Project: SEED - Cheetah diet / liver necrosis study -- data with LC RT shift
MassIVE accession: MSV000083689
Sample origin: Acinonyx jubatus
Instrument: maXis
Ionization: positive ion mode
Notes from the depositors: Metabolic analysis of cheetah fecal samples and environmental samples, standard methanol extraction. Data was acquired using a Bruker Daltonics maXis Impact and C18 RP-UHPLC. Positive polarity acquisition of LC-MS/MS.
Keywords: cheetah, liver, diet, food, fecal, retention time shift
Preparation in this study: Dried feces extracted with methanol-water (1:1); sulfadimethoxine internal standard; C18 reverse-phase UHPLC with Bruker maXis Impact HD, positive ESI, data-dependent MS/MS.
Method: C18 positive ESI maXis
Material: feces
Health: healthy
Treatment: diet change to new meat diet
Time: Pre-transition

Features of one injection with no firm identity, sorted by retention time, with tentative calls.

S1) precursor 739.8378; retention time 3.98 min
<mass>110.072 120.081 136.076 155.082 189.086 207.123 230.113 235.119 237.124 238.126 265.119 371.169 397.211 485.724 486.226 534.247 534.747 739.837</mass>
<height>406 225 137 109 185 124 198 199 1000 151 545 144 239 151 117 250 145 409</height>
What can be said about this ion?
Low-mass fragments fit 155.082 C7H11N2O2+, 136.076 C8H10NO+, 120.081 C8H10N+. Formula: undetermined. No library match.

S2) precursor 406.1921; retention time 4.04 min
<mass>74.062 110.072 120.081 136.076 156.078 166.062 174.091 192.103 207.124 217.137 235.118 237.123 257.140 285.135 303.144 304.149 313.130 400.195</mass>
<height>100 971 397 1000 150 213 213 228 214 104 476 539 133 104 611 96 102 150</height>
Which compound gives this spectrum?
Low-mass fragments fit 136.076 C8H10NO+, 120.081 C8H10N+, 110.072 C5H8N3+. Formula: undetermined. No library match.

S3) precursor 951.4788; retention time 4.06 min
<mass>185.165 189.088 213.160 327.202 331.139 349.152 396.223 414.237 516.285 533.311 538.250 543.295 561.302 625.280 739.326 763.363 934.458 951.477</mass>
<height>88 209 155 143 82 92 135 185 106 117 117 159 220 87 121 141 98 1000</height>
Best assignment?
Formula: undetermined. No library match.

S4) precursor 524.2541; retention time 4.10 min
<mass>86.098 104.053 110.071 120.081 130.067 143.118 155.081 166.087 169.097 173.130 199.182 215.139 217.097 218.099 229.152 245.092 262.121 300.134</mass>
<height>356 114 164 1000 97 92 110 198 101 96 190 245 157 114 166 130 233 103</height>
<label>"" "C4H10NS+" "C5H8N3+" "C8H10N+" "" "C7H15N2O+" "C5H9N5O+•" "C9H12NO2+" "C8H13N2O2+" "C8H17N2O2+" "" "C10H19N2O3+" "C12H13N2O2+" "" "" "" "" ""</label>
Annotation?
Likely formula C24H37N5O6S ([M+H]+, ion C24H38N5O6S+). Class: Polypeptides. This scan alone may not settle the call. Estimated probability 0.89.
Chance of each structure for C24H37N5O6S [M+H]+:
  CCC(C)C(NC(=O)C(CCSC)NC(=O)C(CC(N)=O)NC(=O)C(N)Cc1ccccc1)C(=O)O (in silico) (0.07)
  CSCCC(NC(=O)C(CC(N)=O)NC(=O)C(N)Cc1ccccc1)C(=O)NC(CC(C)C)C(=O)O (in silico) (0.04)
  other (0.89)

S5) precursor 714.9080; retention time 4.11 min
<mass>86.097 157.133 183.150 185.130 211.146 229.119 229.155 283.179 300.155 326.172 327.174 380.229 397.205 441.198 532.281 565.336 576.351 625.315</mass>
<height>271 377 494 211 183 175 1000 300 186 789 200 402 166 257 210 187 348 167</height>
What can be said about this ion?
Low-mass fragments fit 157.133 C8H17N2O+, 86.097 C5H12N+. Formula: undetermined. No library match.

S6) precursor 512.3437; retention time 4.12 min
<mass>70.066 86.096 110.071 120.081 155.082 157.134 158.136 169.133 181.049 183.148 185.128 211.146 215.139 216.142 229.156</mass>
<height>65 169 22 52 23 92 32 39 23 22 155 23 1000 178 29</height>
<label>"" "C5H12N+" "" "C8H10N+" "" "C8H17N2O+" "" "" "" "" "C9H17N2O2+" "" "C10H19N2O3+" "" ""</label>
Which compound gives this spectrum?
Tentative composition C25H46N5O6+. Class: Polypeptides. Estimated probability 0.76.

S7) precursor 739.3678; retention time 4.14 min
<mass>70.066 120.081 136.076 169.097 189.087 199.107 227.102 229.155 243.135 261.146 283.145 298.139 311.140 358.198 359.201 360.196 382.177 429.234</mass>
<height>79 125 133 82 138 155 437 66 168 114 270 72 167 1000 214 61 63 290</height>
<label>"C4H8N+" "C8H10N+" "C8H10NO+" "C8H13N2O2+" "C7H13N2O4+" "C9H15N2O3+" "C8H13N5O3+•" "C11H21N2O3+" "C11H19N2O4+" "" "C17H19N2O2+" "C13H20N3O5+" "C18H19N2O3+" "C16H28N3O6+" "" "C24H26NO2+" "C21H24N3O4+" "C19H33N4O7+"</label>
Which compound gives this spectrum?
Likely formula C37H50N6O10 ([M+H]+, ion C37H51N6O10+). Class: Polypeptides. Estimated probability 0.90.

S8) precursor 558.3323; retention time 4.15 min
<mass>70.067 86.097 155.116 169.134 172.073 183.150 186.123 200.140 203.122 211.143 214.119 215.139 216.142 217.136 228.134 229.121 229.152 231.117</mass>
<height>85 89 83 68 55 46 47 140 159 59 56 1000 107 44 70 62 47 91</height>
<label>"" "C5H12N+" "" "C9H17N2O+" "" "" "C8H16N3O2+" "C9H18N3O2+" "C9H19N2OS+" "" "C9H16N3O3+" "C10H19N2O3+" "" "" "C10H18N3O3+" "" "" ""</label>
What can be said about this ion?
Tentative composition C26H48N5O6S+. The call may need more than this one scan. Estimated probability 0.64.

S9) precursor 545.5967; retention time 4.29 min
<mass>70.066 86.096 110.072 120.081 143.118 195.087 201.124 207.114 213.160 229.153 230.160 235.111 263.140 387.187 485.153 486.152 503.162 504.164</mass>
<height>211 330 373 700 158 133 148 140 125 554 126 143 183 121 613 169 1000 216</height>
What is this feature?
Low-mass fragments fit 120.081 C8H10N+, 110.072 C5H8N3+. Formula: undetermined. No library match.

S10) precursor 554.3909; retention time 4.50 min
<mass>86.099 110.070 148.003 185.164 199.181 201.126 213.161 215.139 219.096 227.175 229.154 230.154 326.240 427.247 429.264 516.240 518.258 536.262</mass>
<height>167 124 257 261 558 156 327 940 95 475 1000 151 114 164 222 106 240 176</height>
<label>"" "" "" "" "C11H23N2O+" "C12H15N3+•" "C11H21N2O2+" "C10H19N2O3+" "" "C12H23N2O2+" "C11H21N2O3+" "C15H20NO+" "C12H32N5O5+" "" "" "" "" ""</label>
What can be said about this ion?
Tentative composition C28H52N5O6+. Estimated probability 0.52.

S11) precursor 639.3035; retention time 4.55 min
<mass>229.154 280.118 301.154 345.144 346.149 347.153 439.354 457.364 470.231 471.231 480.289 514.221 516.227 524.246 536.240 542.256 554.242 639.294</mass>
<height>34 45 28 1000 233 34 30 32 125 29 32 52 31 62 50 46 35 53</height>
<label>"" "C14H18NO5+" "" "C18H21N2O5+" "" "" "" "" "" "" "" "" "" "" "C29H34N3O7+" "" "" ""</label>
What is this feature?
Likely formula C33H42N4O9 ([M+H]+, ion C33H43N4O9+). Class: Tetrapyrroles and derivatives. Estimated probability 0.73.

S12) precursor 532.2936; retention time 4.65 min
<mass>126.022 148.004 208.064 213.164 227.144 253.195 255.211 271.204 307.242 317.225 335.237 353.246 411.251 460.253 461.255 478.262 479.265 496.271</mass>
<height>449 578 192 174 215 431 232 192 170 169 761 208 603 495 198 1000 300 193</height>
<label>"C2H8NO3S+" "" "C7H14NO4S+" "C16H21+" "C16H19O+" "C19H25+" "C19H27+" "" "C23H31+" "" "C24H31O+" "" "" "C26H38NO4S+ loss of H8O4" "" "C26H40NO5S+ loss of 3 H2O" "" ""</label>
Annotation?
Tentative composition C26H46NO8S+. Estimated probability 0.57.

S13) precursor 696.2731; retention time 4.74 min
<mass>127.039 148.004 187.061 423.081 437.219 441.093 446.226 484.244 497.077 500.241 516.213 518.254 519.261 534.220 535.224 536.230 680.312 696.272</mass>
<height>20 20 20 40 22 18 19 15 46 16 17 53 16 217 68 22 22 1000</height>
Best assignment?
Neutral losses: C6H10O5 to 534.220. Low-mass fragments fit 127.039 C6H7O3+. Formula: undetermined. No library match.

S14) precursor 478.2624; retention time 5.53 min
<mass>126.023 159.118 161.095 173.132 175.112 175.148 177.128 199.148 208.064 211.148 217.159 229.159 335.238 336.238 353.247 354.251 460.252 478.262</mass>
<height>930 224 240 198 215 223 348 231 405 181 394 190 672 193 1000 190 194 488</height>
<label>"C2H8NO3S+" "C12H15+" "" "C13H17+" "C12H15O+" "C13H19+" "C12H17O+" "C15H19+" "C7H14NO4S+" "C16H19+" "C15H21O+" "C16H21O+" "C24H31O+" "" "C24H33O2+" "" "C26H38NO4S+ loss of H2O" "C26H40NO5S+ (precursor)"</label>
Best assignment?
Likely formula C26H39NO5S ([M+H]+, ion C26H40NO5S+). Class: Steroids and steroid derivatives. Estimated probability 0.86.
Chance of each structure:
  CC(CCC(=O)NCCS(=O)(=O)O)C1CCC2C3C=CC4=CC(=O)CCC4(C)C3CCC12C as [M+H]+ (in silico) (0.19)
  CC(CCC(=O)NCCS(=O)(=O)O)C1CCC2C3C(O)CC4=CC(=O)CCC4(C)C3CCC12C as [M+H-H2O]+ (0.06)
  other (0.75)

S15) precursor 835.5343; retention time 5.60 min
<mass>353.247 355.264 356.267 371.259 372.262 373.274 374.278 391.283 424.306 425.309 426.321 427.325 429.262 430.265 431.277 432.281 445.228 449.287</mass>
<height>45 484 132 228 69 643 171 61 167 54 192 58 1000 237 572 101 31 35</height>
<label>"C24H33O2+" "C24H35O2+" "" "C24H35O3+" "" "C24H37O3+" "" "C22H40NaO4+" "" "" "" "" "C24H38NaO5+" "" "C24H40NaO5+" "" "" ""</label>
Best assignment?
Tentatively 3-Dehydrocholic acid, CC(CCC(=O)O)C1CCC2C3C(O)CC4CC(=O)CCC4(C)C3CC(O)C12C or a related isomer (C24H38O5, [2M+Na]+). Another ion of the same compound would help confirm this. Estimated probability 0.59.
